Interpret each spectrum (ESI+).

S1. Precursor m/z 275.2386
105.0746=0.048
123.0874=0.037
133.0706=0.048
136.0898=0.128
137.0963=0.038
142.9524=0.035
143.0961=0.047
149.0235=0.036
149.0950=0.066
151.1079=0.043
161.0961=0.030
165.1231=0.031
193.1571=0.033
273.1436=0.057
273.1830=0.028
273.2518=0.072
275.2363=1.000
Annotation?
Best ion formula, uncertain: C19H31O+. A better scan would help confirm this. tR 6.5 min.

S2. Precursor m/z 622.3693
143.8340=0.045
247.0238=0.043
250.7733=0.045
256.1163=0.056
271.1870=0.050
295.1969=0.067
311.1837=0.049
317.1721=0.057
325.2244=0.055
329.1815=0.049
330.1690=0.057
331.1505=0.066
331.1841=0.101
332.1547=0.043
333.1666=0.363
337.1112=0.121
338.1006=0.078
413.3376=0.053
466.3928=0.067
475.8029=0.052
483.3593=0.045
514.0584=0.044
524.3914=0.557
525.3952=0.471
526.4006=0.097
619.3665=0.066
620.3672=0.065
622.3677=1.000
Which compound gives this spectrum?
Precursor loses H3PO4 to 524.3914. No formula scored well. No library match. tR 6.6 min.

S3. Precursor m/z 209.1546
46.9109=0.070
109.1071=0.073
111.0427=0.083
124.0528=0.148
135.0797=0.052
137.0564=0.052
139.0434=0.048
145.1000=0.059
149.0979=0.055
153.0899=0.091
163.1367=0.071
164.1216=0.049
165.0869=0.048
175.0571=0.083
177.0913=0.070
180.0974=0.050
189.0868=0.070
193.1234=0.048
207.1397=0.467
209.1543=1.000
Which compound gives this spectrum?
The ion is C13H21O2+. A better scan would help confirm this. tR 6.8 min.

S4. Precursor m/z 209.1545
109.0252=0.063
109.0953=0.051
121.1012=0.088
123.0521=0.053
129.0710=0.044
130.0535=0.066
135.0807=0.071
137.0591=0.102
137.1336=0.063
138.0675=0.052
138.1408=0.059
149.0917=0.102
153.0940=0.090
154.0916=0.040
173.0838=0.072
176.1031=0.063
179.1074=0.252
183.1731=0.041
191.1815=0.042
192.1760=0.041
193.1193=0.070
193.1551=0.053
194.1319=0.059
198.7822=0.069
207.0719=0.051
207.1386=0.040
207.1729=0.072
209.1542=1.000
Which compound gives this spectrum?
Best ion formula, uncertain: C13H21O2+. tR 6.9 min.

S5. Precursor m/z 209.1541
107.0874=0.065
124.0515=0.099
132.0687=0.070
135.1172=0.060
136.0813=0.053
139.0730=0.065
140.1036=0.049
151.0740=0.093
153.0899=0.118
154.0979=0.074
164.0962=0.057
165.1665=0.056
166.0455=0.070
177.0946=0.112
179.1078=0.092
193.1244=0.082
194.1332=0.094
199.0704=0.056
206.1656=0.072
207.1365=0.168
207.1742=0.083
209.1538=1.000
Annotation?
Best ion formula, uncertain: C13H21O2+. A better scan would help confirm this. tR 7.0 min.

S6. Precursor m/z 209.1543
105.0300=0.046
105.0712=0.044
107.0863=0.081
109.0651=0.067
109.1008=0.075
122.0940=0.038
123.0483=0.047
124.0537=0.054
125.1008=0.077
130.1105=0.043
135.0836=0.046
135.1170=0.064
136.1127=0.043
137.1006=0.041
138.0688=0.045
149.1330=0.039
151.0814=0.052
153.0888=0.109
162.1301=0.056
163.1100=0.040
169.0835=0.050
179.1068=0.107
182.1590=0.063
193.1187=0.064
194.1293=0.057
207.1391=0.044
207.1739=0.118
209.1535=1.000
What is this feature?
Best ion formula, uncertain: C13H21O2+. tR 7.0 min.

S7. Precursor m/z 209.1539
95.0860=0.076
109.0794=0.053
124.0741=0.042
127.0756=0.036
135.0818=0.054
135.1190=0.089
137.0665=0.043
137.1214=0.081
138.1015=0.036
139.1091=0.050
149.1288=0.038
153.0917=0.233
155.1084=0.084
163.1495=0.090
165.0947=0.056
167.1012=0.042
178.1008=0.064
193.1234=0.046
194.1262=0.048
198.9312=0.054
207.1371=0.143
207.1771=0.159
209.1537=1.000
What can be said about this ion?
C13H21O2+; most likely C13H20O2 as [M+H]+. No structure assigned. tR 7.0 min.

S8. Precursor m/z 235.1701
119.0848=0.034 C9H11+ loss of C6H12O2
121.0618=0.010
123.0459=0.026
125.0559=0.013
135.0828=0.010
155.1688=0.014
161.1297=0.012
177.0865=0.010
179.1072=0.126 C11H15O2+ loss of C4H8
180.1127=0.060
207.1869=0.011
219.1382=0.010 C14H19O2+ loss of CH4
233.1514=0.019
233.1911=0.016
235.1697=1.000 C15H23O2+ (precursor)
Which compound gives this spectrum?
C15H23O2+; most likely C15H22O2 as [M+H]+. No structure assigned. A better scan would help confirm this. tR 7.3 min.

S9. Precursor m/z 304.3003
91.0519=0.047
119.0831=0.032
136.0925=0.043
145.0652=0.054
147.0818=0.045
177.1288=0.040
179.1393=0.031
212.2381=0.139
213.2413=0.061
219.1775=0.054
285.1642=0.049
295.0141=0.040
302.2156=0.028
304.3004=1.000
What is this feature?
The ion is C21H38N+. tR 7.4 min.

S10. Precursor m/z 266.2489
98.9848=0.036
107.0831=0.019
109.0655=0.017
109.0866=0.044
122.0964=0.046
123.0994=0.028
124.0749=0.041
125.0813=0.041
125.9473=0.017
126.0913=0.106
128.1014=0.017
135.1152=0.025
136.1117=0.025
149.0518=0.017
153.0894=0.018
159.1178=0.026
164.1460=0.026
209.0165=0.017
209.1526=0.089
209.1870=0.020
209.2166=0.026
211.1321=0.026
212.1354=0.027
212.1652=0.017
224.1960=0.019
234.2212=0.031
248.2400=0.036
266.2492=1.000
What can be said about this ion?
Best ion formula, uncertain: C17H32NO+. tR 7.4 min.

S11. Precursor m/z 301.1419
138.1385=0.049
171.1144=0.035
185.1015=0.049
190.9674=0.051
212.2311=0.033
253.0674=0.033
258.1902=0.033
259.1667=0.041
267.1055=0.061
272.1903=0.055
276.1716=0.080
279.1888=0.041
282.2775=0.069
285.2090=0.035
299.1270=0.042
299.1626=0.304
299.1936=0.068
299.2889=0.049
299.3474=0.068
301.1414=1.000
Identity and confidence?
Best ion formula, uncertain: C16H22NaO4+. A better scan would help confirm this. tR 7.6 min.

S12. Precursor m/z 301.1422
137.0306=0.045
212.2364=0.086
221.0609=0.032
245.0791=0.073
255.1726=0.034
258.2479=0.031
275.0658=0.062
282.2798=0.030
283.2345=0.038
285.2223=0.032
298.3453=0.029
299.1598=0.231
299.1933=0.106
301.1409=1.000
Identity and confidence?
Best ion formula, uncertain: C16H22NaO4+. A better scan would help confirm this. tR 7.7 min.

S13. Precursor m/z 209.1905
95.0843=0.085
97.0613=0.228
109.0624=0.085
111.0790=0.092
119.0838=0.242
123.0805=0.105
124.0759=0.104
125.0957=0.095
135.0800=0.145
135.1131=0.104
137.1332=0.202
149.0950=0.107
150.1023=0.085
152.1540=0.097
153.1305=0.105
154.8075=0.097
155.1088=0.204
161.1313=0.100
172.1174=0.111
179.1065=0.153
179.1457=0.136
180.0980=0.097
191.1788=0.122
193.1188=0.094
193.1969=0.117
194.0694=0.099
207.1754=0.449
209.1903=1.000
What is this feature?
Best ion formula, uncertain: C14H25O+. tR 7.7 min.

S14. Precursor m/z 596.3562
120.0849=0.059
124.9972=0.065
149.0642=0.056
168.0893=0.059
171.0234=0.056
184.0740=1.000 C5H15NO4P+
185.0791=0.102
199.0764=0.042 C13H11O2+
283.2202=0.074
301.1398=0.091 C11H26O7P+
319.2222=0.044
337.0964=0.055
339.2589=0.065
365.1373=0.177 C15H26O8P+
366.1443=0.046
425.2142=0.042
436.7015=0.058
456.2324=0.086
470.2290=0.054
584.3000=0.049
593.4060=0.058
596.3560=0.715 C28H55NO10P+ (precursor)
What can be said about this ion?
Tentatively the lipid PC 20:1;O2 (C28H54NO10P, [M+H]+). tR 7.8 min.

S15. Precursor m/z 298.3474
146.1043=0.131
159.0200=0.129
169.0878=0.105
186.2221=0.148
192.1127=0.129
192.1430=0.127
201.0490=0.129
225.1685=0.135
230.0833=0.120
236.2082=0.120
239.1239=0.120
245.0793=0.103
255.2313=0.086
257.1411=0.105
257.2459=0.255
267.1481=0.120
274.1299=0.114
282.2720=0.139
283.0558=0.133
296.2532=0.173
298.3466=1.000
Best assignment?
The ion is C20H44N+. A better scan would help confirm this. Some main peaks are unassigned, so the spectrum may be mixed. tR 7.8 min.

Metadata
Organism: Tunicata
Instrument: Bruker Maxis qTOF
Study design: Extracts of South African tunicates were profiled by LC-MS/MS for molecular networking. The runs are individual collected specimens with no designed comparison.
Preparation in this study: Tunicate extracts analysed on a Bruker Maxis qTOF mass spectrometer.
Method: Bruker Maxis qTOF
Material: tunicate extract
Setting: South Africa marine collection
Dataset: South African Tunicate Collection
MassIVE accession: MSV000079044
